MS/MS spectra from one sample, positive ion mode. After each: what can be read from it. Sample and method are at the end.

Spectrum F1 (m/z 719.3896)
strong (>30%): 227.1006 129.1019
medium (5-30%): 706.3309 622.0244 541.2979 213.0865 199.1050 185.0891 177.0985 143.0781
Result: No formula scored well. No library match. tR 294 s.

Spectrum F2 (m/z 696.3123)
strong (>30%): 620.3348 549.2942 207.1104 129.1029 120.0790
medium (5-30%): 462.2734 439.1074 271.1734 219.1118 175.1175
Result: No formula scored well. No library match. tR 300 s.

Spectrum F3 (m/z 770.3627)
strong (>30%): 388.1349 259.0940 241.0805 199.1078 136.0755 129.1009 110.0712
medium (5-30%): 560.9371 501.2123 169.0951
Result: No formula scored well. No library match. tR 301 s.

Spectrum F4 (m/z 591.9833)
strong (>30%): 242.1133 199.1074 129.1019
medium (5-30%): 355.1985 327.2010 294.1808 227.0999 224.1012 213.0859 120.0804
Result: No formula scored well. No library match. tR 304 s.

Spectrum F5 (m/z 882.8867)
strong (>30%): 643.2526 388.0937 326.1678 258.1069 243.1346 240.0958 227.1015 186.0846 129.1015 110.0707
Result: No formula scored well. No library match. tR 309 s.

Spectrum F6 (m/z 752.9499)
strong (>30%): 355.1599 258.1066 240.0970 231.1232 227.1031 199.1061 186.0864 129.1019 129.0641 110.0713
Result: No formula scored well. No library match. tR 309 s.

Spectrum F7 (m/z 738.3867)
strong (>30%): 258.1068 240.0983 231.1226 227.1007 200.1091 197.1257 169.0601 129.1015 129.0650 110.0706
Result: No formula scored well. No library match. tR 310 s.

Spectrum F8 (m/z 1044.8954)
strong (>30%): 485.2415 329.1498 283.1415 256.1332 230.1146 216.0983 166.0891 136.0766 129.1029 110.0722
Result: Best ion formula, uncertain: C68H118NO6+. tR 322 s.

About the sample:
Source: Homo sapiens
Acquired on: maXis
Run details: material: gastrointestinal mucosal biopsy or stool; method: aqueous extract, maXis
Study: Human dataset
Tags: Human, Gastrointestinal tract
